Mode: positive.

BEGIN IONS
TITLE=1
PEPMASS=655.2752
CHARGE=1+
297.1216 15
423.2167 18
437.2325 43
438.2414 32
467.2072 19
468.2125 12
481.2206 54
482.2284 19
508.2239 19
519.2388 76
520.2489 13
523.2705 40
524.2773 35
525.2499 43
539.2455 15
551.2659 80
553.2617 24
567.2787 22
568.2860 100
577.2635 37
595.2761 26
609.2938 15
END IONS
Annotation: Not annotated. RT 1240 s.

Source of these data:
Source given for the study: environmental samples
MS platform: Q Exactive
Preparation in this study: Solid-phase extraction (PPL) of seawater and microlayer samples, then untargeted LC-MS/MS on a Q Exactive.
Sample: material: total organic matter; extract: solid-phase extraction (PPL); setting: seaspray mesocosm
Data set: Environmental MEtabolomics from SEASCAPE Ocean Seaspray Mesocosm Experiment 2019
